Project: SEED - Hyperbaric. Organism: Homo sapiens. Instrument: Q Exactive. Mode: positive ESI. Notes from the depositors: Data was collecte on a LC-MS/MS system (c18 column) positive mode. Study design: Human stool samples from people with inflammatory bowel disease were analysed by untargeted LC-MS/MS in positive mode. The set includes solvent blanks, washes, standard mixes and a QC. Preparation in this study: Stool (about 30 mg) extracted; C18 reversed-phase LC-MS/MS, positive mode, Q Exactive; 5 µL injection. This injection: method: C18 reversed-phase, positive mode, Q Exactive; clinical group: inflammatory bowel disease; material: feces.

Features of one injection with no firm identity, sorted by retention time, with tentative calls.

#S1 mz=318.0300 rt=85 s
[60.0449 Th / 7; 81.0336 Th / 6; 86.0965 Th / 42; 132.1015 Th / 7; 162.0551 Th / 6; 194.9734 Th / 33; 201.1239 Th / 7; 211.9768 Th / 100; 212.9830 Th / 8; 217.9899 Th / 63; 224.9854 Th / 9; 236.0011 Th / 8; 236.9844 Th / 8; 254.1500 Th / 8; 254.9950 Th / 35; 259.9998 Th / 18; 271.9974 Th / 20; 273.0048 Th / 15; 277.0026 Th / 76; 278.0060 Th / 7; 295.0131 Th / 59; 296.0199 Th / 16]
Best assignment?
Low-mass fragments fit 86.0965 C5H12N+, 81.0336 C5H5O+, 60.0449 C2H6NO+. Often a marker: 86.0965 (leucine or isoleucine immonium); isomers are possible. Formula: undetermined. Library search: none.

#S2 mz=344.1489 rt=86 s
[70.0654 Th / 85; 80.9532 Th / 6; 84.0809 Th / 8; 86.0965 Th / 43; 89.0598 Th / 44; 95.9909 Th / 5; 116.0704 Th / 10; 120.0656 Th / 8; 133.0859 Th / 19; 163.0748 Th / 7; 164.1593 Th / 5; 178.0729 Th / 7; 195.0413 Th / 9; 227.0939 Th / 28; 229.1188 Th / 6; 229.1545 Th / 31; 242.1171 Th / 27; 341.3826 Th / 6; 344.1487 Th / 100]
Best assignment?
Ion formula probably C19H22NO5+. Confidence 0.62.
Fragment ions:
- m/z 344.1487 precursor
- m/z 242.1171 C15H16NO2+ (loss of C4H6O3)
- m/z 227.0939 C14H13NO2+•
- m/z 163.0748 C10H11O2+ (loss of C9H11NO3)
- m/z 120.0656 C4H10NO3+
- m/z 116.0704 C5H10NO2+
- m/z 86.0965 C5H12N+
- m/z 84.0809 C5H10N+
- m/z 70.0654 C4H8N+

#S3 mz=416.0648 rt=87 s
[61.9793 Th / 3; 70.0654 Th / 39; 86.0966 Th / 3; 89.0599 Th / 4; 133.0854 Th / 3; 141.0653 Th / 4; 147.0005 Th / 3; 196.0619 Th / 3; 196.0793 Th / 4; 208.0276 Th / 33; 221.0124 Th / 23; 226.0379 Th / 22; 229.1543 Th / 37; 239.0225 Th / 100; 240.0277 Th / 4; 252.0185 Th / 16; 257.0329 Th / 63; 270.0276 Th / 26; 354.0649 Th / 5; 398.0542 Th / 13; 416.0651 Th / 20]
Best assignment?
Neutral losses: H2O to 398.0542. Low-mass fragments fit 70.0654 C4H8N+. Often a marker: 70.0654 (proline immonium); isomers are possible. Formula: undetermined. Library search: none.

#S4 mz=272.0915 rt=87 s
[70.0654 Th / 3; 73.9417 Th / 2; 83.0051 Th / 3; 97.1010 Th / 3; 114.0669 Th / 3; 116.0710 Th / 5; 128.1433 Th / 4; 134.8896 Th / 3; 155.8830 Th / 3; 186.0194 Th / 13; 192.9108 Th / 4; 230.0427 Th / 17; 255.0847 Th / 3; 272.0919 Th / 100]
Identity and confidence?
Low-mass fragments fit 116.0710 C5H10NO2+, 70.0654 C4H8N+. Often a marker: 70.0654 (proline immonium); isomers are possible. Formula: undetermined. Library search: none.

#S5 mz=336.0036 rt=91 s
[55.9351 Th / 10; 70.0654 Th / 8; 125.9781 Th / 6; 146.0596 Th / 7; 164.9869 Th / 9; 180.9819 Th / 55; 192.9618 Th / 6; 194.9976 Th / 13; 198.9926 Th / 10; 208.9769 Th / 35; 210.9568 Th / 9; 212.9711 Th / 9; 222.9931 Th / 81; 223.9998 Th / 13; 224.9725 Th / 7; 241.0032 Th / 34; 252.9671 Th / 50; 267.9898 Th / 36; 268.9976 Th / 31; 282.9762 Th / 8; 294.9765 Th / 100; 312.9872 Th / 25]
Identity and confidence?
Reads as iron adduct ion (FeC12H12N2O6+). Confidence 0.66.

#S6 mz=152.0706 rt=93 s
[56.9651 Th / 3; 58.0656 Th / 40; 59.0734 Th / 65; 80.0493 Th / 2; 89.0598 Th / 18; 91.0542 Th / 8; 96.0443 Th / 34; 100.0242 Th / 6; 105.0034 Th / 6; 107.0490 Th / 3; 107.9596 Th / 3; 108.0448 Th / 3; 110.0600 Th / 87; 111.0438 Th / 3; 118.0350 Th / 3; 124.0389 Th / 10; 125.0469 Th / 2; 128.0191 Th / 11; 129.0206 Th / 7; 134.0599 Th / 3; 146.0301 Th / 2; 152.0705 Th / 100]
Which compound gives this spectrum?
The ion is C8H10NO2+. This scan alone may not settle the call.

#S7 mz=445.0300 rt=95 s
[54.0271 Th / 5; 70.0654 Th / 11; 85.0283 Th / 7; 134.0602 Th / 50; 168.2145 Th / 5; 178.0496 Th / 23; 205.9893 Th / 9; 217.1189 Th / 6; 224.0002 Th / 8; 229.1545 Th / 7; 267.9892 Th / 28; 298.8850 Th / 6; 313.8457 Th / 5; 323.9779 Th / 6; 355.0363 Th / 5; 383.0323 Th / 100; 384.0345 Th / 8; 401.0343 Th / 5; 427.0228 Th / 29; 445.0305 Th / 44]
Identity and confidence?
Low-mass fragments fit 85.0283 C4H5O2+, 70.0654 C4H8N+. Formula: undetermined. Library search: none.

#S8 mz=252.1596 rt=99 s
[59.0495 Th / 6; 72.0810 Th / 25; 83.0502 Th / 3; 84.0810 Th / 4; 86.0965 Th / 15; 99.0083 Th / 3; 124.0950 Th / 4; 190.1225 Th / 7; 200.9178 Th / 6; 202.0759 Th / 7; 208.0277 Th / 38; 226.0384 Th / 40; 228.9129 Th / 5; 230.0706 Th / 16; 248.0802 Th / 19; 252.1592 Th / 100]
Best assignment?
Low-mass fragments fit 99.0083 C4H3O3+, 86.0965 C5H12N+, 84.0810 C5H10N+, 72.0810 C4H10N+, 59.0495 C3H7O+. Often a marker: 86.0965 (leucine or isoleucine immonium); isomers are possible. Formula: undetermined. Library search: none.

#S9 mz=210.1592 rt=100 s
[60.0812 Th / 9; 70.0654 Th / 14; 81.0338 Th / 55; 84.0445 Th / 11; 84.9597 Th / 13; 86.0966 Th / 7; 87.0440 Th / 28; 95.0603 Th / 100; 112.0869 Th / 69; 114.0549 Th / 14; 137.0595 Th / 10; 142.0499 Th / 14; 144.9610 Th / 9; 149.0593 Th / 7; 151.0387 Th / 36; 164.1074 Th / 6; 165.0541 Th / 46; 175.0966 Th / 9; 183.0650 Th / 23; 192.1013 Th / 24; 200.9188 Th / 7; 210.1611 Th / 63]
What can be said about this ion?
Low-mass fragments fit 164.1074 C10H14NO+, 112.0869 C5H10N3+, 95.0603 C5H7N2+, 86.0966 C5H12N+, 84.0445 C4H6NO+, 81.0338 C5H5O+, 70.0654 C4H8N+, 60.0812 C3H10N+. Formula: undetermined. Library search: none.

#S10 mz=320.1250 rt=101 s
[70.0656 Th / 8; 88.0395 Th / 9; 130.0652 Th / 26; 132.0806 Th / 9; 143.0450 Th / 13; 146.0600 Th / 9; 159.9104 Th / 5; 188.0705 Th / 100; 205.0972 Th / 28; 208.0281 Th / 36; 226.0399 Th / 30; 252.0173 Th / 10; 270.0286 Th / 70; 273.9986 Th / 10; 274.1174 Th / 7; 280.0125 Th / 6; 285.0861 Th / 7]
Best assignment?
C15H18N3O5+; most likely C15H17N3O5 as [M+H]+. No structure assigned. This scan alone may not settle the call. Confidence 0.76.
Ranked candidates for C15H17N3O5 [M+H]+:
- 0.39 aspartyltryptophan, NC(CC(=O)O)C(=O)NC(Cc1c[nH]c2ccccc12)C(=O)O
- 0.03 NC(CC(=O)NC(Cc1c[nH]c2ccccc12)C(=O)O)C(=O)O
- 0.58 not listed
Fragment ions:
- m/z 285.0861 C15H13N2O4+ (loss of H2O + NH3)
- m/z 205.0972 C11H13N2O2+ (loss of C4H5NO3)
- m/z 188.0705 C11H10NO2+ (loss of C4H8N2O3)
- m/z 146.0600 C9H8NO+ (loss of C6H10N2O4)
- m/z 143.0450 C5H7N2O3+ (loss of C10H11NO2)
- m/z 132.0806 C9H10N+ (loss of C6H8N2O5)
- m/z 130.0652 C9H8N+ (loss of C6H10N2O5)
- m/z 88.0395 C3H6NO2+
- m/z 70.0656 C4H8N+

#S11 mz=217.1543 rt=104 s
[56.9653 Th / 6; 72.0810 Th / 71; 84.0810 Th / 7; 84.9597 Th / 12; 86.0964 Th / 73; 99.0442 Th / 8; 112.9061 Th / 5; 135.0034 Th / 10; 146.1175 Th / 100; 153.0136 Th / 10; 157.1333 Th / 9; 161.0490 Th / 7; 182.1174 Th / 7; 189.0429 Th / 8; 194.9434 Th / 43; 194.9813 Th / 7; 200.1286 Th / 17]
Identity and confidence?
C10H21N2O3+; most likely C10H20N2O3 as [M+H]+. No structure assigned. Likely class: Carboxylic acids and derivatives. This scan alone may not settle the call. Confidence 0.92.
Ranked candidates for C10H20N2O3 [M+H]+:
- 0.16 Valylvaline, CC(C)C(N)C(=O)NC(C(=O)O)C(C)C
- 0.84 not listed
Fragment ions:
- m/z 200.1286 C10H18NO3+ (loss of NH3)
- m/z 182.1174 C10H16NO2+ (loss of H2O + NH3)
- m/z 157.1333 C8H17N2O+ (loss of C2H4O2)
- m/z 146.1175 C7H16NO2+ (loss of C3H5NO)
- m/z 99.0442 C5H7O2+ (loss of C5H14N2O)
- m/z 86.0964 C5H12N+ (loss of C5H9NO3)
- m/z 84.0810 C5H10N+ (loss of C5H11NO3)
- m/z 72.0810 C4H10N+ (loss of C6H11NO3)

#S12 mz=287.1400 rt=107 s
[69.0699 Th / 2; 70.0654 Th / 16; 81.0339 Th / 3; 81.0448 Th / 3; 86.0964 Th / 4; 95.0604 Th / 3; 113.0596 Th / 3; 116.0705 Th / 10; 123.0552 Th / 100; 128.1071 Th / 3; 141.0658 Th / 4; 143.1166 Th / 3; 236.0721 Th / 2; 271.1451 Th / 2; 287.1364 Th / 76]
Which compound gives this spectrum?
Low-mass fragments fit 123.0552 C6H7N2O+, 116.0705 C5H10NO2+, 70.0654 C4H8N+. Often a marker: 70.0654 (proline immonium); isomers are possible. Ranked ion formulas (unconfirmed): C16H19N2O3+ 0.35. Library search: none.

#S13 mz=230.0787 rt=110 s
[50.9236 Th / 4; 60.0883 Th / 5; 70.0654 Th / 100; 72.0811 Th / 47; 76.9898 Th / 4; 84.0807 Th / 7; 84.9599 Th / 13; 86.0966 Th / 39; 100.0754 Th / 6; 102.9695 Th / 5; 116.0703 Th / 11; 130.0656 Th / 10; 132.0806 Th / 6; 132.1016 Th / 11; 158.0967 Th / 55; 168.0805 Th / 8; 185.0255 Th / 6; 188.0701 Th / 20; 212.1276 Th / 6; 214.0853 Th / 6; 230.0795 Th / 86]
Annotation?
Ion formula probably C11H13NNaO3+. This ion alone may not settle the call. Confidence 0.63.
Fragment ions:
- m/z 230.0795 precursor
- m/z 188.0701 C11H10NO2+ (loss of H3NaO)
- m/z 132.0806 C9H10N+ (loss of C2H3NaO3)
- m/z 130.0656 C9H8N+ (loss of C2H5NaO3)
- m/z 116.0703 C5H10NO2+ (loss of C6H3NaO)
- m/z 100.0754 C5H10NO+ (loss of C6H3NaO2)
- m/z 84.0807 C5H10N+ (loss of C6H3NaO3)
- m/z 72.0811 C4H10N+ (loss of C7H3NaO3)
- m/z 70.0654 C4H8N+ (loss of C7H5NaO3)

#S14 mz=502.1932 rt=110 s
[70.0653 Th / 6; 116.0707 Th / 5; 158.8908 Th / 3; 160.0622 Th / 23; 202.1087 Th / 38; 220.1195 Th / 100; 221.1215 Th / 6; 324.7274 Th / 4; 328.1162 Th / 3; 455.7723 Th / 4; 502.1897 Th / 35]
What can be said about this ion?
Low-mass fragments fit 116.0707 C5H10NO2+, 70.0653 C4H8N+. Formula: undetermined. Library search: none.

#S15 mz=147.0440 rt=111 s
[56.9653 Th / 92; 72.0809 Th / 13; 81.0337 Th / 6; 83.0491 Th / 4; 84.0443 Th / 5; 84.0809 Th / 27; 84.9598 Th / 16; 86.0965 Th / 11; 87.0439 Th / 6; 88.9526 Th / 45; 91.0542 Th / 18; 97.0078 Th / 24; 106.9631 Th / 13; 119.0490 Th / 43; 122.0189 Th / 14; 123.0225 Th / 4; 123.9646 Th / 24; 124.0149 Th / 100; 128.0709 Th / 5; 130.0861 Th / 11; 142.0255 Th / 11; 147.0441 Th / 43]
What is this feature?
Neutral losses: CO to 119.0490. Low-mass fragments fit 91.0542 C7H7+, 84.0809 C5H10N+, 84.0443 C4H6NO+, 81.0337 C5H5O+, 72.0809 C4H10N+. Often a marker: 91.0542 (benzyl or tropylium), 84.0809 (lysine or pipecolate immonium); isomers are possible. Formula: undetermined. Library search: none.

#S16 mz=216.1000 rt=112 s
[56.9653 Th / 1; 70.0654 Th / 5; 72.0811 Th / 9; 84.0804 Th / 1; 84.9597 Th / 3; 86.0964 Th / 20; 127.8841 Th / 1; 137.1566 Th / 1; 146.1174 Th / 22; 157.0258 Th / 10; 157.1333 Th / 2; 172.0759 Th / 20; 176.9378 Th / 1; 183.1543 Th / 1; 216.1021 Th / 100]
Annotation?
Neutral losses: C3H9N to 157.0258. Low-mass fragments fit 86.0964 C5H12N+, 84.0804 C5H10N+, 72.0811 C4H10N+, 70.0654 C4H8N+. Often a marker: 86.0964 (leucine or isoleucine immonium), 70.0654 (proline immonium); isomers are possible. Formula: undetermined. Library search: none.

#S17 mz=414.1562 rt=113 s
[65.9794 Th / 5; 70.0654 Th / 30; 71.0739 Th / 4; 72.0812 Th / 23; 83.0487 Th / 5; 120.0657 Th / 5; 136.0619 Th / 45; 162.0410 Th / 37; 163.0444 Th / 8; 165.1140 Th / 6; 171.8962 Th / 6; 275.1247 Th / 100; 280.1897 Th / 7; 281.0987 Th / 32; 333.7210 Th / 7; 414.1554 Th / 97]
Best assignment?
Low-mass fragments fit 162.0410 C6H4N5O+, 136.0619 C5H6N5+, 120.0657 C4H10NO3+, 72.0812 C4H10N+, 70.0654 C4H8N+. Often a marker: 136.0619 (protonated adenine), 70.0654 (proline immonium); isomers are possible. Formula: undetermined. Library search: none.

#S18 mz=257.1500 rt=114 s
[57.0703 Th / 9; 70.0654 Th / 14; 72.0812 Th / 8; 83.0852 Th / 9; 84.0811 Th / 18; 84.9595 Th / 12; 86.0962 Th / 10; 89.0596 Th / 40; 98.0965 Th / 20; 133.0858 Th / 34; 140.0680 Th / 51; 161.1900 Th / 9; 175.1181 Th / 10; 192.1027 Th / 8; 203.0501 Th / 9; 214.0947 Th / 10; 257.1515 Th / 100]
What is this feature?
Low-mass fragments fit 133.0858 C6H13O3+, 98.0965 C6H12N+, 89.0596 C4H9O2+, 86.0962 C5H12N+, 84.0811 C5H10N+, 83.0852 C6H11+, 72.0812 C4H10N+, 70.0654 C4H8N+, 57.0703 C4H9+. Often a marker: 133.0858 (polyethylene glycol unit), 89.0596 (polyethylene glycol unit), 86.0962 (leucine or isoleucine immonium); isomers are possible. Formula: undetermined. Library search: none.

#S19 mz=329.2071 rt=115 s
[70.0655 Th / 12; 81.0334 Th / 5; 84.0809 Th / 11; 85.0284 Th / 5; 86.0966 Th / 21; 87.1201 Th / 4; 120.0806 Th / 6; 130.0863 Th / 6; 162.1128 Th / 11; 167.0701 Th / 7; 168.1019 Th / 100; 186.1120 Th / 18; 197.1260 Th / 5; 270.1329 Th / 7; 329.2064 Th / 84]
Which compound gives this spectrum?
C16H29N2O5+; most likely C16H28N2O5 as [M+H]+. No structure assigned. Confidence 0.78.
Ranked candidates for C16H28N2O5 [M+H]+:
- 0.18 C[N+](C)(C)CC(CC(=O)[O-])OC(=O)CCC(=O)N1CCCCC1 (in silico)
- 0.82 not listed
Fragment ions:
- m/z 329.2064 precursor
- m/z 270.1329 C13H20NO5+ (loss of C3H9N)
- m/z 186.1120 C9H16NO3+ (loss of C7H13NO2)
- m/z 168.1019 C9H14NO2+ (loss of C7H15NO3)
- m/z 167.0701 C9H11O3+ (loss of C7H18N2O2)
- m/z 162.1128 C7H16NO3+ (loss of C9H13NO2)
- m/z 130.0863 C6H12NO2+ (loss of C10H17NO3)
- m/z 120.0806 C8H10N+
- m/z 86.0966 C5H12N+
- m/z 85.0284 C4H5O2+
- m/z 84.0809 C5H10N+
- m/z 81.0334 C5H5O+
- m/z 70.0655 C4H8N+

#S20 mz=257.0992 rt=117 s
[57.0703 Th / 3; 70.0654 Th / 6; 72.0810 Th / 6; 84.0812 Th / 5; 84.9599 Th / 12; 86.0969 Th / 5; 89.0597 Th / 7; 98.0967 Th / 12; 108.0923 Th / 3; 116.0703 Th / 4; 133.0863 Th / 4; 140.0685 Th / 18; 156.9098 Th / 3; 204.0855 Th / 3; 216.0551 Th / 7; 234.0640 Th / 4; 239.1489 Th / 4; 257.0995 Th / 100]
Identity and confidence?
Low-mass fragments fit 133.0863 C6H13O3+, 116.0703 C5H10NO2+, 98.0967 C6H12N+, 89.0597 C4H9O2+, 72.0810 C4H10N+, 70.0654 C4H8N+, 57.0703 C4H9+. Often a marker: 133.0863 (polyethylene glycol unit), 89.0597 (polyethylene glycol unit), 70.0654 (proline immonium); isomers are possible. Formula: undetermined. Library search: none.

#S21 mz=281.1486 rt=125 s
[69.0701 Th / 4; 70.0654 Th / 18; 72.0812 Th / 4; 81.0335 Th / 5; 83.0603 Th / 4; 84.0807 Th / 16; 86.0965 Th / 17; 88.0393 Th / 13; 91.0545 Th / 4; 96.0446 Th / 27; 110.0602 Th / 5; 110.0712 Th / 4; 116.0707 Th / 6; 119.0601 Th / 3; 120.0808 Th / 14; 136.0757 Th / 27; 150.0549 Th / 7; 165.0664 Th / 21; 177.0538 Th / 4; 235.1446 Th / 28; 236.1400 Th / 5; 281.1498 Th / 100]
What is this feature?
Ranked ion formulas (unconfirmed): C14H21N2O4+ 0.65. Top candidate: [M+H]+ of C14H20N2O4. Under C14H21N2O4+: fragment formulas: 235.1446 C13H19N2O2+, 177.0538 C10H9O3+, 165.0664 C8H9N2O2+, 150.0549 C8H8NO2+, 136.0757 C8H10NO+, 120.0808 C8H10N+, 119.0601 C7H7N2+, 116.0707 C5H10NO2+, 110.0602 C6H8NO+, 96.0446 C5H6NO+, 91.0545 C7H7+, 88.0393 C3H6NO2+, 86.0965 C5H12N+, 84.0807 C5H10N+, 83.0603 C4H7N2+, 81.0335 C5H5O+, 72.0812 C4H10N+, 70.0654 C4H8N+, 69.0701 C5H9+. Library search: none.

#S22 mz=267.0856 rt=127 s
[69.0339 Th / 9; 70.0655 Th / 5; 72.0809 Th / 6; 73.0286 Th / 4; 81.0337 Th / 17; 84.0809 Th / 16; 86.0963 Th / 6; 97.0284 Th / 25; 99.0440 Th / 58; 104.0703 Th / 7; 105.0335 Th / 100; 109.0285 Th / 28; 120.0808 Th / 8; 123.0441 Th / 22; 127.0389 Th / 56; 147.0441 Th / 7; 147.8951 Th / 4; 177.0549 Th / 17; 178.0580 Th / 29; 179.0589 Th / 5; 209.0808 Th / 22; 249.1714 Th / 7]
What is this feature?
Neutral losses: C6H10O5 to 105.0335. Low-mass fragments fit 127.0389 C6H7O3+, 123.0441 C7H7O2+, 120.0808 C8H10N+, 109.0285 C6H5O2+, 104.0703 C4H10NO2+, 99.0440 C5H7O2+, 97.0284 C5H5O2+, 86.0963 C5H12N+, 84.0809 C5H10N+, 81.0337 C5H5O+, 72.0809 C4H10N+, 70.0655 C4H8N+, 69.0339 C4H5O+. Often a marker: 84.0809 (lysine or pipecolate immonium); isomers are possible. Formula: undetermined. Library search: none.
